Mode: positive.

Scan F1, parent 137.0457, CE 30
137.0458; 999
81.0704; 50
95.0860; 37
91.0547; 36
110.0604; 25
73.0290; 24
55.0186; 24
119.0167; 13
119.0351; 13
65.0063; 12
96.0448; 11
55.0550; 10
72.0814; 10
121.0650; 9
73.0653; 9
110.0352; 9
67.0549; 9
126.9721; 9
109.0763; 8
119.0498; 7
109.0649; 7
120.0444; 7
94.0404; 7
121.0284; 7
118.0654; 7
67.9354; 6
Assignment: Composition C5H5N4O+; not identified further. RT 13.3 min.

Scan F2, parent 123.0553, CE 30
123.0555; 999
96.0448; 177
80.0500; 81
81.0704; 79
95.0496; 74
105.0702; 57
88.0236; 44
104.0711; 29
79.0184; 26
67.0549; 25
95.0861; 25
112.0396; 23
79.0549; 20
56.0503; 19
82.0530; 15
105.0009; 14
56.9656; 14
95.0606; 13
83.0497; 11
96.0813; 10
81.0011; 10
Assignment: Tentatively Nicotinamide, NC(=O)c1cccnc1 (C6H6N2O, [M+H]+). RT 13.2 min.

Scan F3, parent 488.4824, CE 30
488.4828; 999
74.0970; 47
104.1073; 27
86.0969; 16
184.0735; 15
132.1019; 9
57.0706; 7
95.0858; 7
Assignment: Ranked ion formulas (unconfirmed): C33H62NO+ (76% of fragment height). If C33H62NO+: peaks explained: 104.1073 C5H14NO+, 95.0858 C7H11+, 86.0969 C5H12N+, 74.0970 C4H12N+, 57.0706 C4H9+. RT 13.2 min.

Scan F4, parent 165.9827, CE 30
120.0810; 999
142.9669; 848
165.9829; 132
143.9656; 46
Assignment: Probably not a sample metabolite as such: chromium adduct ion, CrC4H6N2O2+. RT 13.3 min.

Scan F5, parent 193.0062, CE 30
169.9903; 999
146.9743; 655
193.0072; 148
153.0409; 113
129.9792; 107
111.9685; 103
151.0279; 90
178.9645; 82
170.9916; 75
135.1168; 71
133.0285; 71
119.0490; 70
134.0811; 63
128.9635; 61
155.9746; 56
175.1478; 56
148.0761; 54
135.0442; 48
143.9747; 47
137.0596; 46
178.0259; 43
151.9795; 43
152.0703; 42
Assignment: Reads as metal adduct ion. RT 13.2 min.

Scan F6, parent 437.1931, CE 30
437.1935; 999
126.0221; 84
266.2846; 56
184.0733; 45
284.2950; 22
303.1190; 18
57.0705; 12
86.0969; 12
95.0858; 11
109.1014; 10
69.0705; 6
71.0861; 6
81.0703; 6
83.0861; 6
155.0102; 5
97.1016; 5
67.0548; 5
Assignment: By mass alone: 109.1014 C8H13+, 97.1016 C7H13+, 95.0858 C7H11+, 86.0969 C5H12N+, 83.0861 C6H11+, 81.0703 C6H9+, 71.0861 C5H11+, 69.0705 C5H9+, 67.0548 C5H7+, 57.0705 C4H9+. RT 13.3 min.

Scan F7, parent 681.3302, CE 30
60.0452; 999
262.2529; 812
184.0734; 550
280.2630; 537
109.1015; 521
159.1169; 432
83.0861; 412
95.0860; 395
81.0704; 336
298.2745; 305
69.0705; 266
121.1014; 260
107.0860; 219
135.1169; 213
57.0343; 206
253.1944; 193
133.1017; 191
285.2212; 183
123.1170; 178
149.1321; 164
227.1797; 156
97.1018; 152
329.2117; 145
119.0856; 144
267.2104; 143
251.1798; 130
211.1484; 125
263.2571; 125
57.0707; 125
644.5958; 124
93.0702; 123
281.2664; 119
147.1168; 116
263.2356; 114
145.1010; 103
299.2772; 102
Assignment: By mass alone: 159.1169 C12H15+, 147.1168 C11H15+, 145.1010 C11H13+, 135.1169 C10H15+, 133.1017 C10H13+, 123.1170 C9H15+, 121.1014 C9H13+, 119.0856 C9H11+, 109.1015 C8H13+, 107.0860 C8H11+, 97.1018 C7H13+, 95.0860 C7H11+, 93.0702 C7H9+, 83.0861 C6H11+, 81.0704 C6H9+, 69.0705 C5H9+. The spectrum may be mixed. RT 13.2 min.

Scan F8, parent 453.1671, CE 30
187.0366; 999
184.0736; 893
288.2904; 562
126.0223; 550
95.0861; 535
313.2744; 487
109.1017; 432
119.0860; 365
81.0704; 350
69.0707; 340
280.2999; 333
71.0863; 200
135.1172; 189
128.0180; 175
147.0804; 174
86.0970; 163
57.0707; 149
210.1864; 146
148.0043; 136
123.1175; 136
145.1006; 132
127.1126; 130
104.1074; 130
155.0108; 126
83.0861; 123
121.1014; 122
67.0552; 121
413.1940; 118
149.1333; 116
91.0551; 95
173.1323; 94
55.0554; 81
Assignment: By mass alone: 173.1323 C13H17+, 149.1333 C11H17+, 135.1172 C10H15+, 127.1126 C8H15O+, 123.1175 C9H15+, 121.1014 C9H13+, 119.0860 C9H11+, 109.1017 C8H13+, 104.1074 C5H14NO+, 95.0861 C7H11+, 86.0970 C5H12N+, 83.0861 C6H11+, 81.0704 C6H9+. RT 13.3 min.

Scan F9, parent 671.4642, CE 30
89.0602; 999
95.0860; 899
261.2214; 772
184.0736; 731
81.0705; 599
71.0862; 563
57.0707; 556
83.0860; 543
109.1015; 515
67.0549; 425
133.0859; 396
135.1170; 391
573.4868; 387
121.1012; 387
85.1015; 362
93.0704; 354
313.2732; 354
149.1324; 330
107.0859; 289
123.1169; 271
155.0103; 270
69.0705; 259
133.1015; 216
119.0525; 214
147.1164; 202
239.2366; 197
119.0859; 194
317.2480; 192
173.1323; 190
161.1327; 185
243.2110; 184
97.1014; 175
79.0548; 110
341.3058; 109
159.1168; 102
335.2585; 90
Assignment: Ranked ion formulas (unconfirmed): C37H68O8P+ (86% of fragment height). The first would be C37H67O8P as [M+H]+. If C37H68O8P+: fragments: 341.3058 C21H41O3+, 335.2585 C21H35O3+, 317.2480 C21H33O2+, 261.2214 C18H29O+, 243.2110 C18H27+, 239.2366 C16H31O+, 173.1323 C13H17+, 161.1327 C12H17+, 159.1168 C12H15+, 155.0103 C3H8O5P+, 149.1324 C11H17+, 147.1164 C11H15+, 135.1170 C10H15+, 133.1015 C10H13+, 123.1169 C9H15+, 121.1012 C9H13+, 119.0859 C9H11+, 109.1015 C8H13+, 107.0859 C8H11+, 97.1014 C7H13+, 95.0860 C7H11+, 93.0704 C7H9+, 85.1015 C6H13+, 83.0860 C6H11+, 81.0705 C6H9+, 79.0548 C6H7+, 71.0862 C5H11+, 69.0705 C5H9+, 67.0549 C5H7+, 57.0707 C4H9+. RT 13.3 min.

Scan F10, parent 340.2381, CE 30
267.1858; 999 "C18H23N2+ (C3H7NO lost)"
256.1441; 981 "C15H18N3O+ (C6H12 lost)"
255.1363; 645 "C15H17N3O+•"
267.1230; 645
81.0705; 559 "C6H9+"
95.0860; 559 "C7H11+"
58.0659; 539 "C3H8N+"
57.0707; 490 "C4H9+"
283.2632; 448
123.1171; 443 "C9H15+"
258.1703; 432
211.0862; 401 "C13H11N2O+ (C8H19N lost)"
231.0978; 368
71.0862; 363 "C5H11+"
149.0599; 359
83.0861; 351 "C6H11+"
183.0913; 346 "C12H11N2+ (C9H19NO lost)"
309.2321; 330
241.1336; 322 "C15H17N2O+ (C6H13N lost)"
69.0706; 321 "C5H9+"
147.0919; 314 "C9H11N2+ (C12H19NO lost)"
72.0450; 280 "C3H6NO+"
109.1018; 253 "C8H13+"
97.1015; 238 "C7H13+"
107.0496; 235 "C7H7O+"
67.0549; 223 "C5H7+"
85.1017; 212 "C6H13+"
140.1434; 199 "C9H18N+"
163.1116; 168 "C11H15O+ (C10H15N3 lost)"
135.1171; 158 "C10H15+"
102.0918; 150 "C5H12NO+"
107.0860; 131 "C8H11+"
228.1255; 131 "C14H16N2O+•"
57.0343; 129 "C3H5O+"
121.1013; 126 "C9H13+"
111.1173; 122 "C8H15+"
Assignment: Tentative composition C21H30N3O+. RT 13.3 min.

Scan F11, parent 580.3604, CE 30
184.0734; 999 "C5H15NO4P+"
86.0969; 57 "C5H12N+"
Assignment: Likely formula C28H54NO9P ([M+H]+, ion C28H55NO9P+). Likely class: Glycerophospholipids. RT 13.3 min.

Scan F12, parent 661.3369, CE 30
135.0805; 999 "C9H11O+"
209.1172; 708 "C12H17O3+"
325.1796; 132 "C21H25O3+"
173.0961; 98 "C12H13O+"
136.0838; 49
210.1205; 49
493.2589; 47 "C30H37O6+ (C9H12O3 lost)"
Assignment: Tentatively CC(C)(c1ccc(OCC(O)CO)cc1)c1ccc(OCC(O)COc2ccc(C(C)(C)c3ccc(OCC(O)CO)cc3)cc2)cc1 (C39H48O9, [M+H]+). Likely class: Benzene and substituted derivatives. RT 13.3 min.
Structure candidates for C39H48O9 [M+H]+, most likely first: CC(C)(c1ccc(OCC(O)CO)cc1)c1ccc(OCC(O)COc2ccc(C(C)(C)c3ccc(OCC(O)CO)cc3)cc2)cc1 0.66; COC(O)COc1ccc(C(C)(C)c2ccc(OCC(O)COc3ccc(C(C)(C)c4ccc(OCC(O)OC)cc4)cc3)cc2)cc1 0.11; not listed 0.23

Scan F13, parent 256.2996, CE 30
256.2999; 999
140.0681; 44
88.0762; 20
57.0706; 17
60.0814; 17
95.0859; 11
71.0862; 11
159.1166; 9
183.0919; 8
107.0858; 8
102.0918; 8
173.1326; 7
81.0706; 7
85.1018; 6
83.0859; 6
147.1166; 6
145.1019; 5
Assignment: Composition C17H38N+; not identified further. RT 13.3 min.

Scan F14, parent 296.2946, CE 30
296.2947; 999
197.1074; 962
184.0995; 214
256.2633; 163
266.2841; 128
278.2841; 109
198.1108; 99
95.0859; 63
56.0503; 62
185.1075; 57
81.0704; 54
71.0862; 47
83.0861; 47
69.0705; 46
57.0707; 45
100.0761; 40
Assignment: Composition C19H38NO+; not identified further. This ion alone may not settle the call. RT 13.3 min.

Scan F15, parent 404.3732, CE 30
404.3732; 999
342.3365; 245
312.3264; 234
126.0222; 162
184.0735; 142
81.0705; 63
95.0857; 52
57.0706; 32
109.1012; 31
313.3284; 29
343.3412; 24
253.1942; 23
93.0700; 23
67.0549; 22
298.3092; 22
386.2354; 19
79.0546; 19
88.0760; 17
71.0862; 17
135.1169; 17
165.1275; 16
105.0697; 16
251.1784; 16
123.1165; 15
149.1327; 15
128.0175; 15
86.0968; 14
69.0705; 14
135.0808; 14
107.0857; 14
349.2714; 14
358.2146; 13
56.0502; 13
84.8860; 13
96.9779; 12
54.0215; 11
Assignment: By mass alone: 165.1275 C11H17O+, 149.1327 C11H17+, 135.1169 C10H15+, 135.0808 C9H11O+, 109.1012 C8H13+, 107.0857 C8H11+, 105.0697 C8H9+, 95.0857 C7H11+, 93.0700 C7H9+, 88.0760 C4H10NO+, 86.0968 C5H12N+, 81.0705 C6H9+, 79.0546 C6H7+, 71.0862 C5H11+, 69.0705 C5H9+, 67.0549 C5H7+, 57.0706 C4H9+, 56.0502 C3H6N+. RT 13.3 min.

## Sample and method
Organism: Mus musculus
Acquired on: Thermo Q Exactive Orbitrap
Treatment: sham surgery
Time: day 21 after surgery
Material: kidney
Method: positive mode
Strain: C57BL/6
Sample metadata: chromatography: Reversed phase; ACQUITY UPLC® HSS T3 column
Project: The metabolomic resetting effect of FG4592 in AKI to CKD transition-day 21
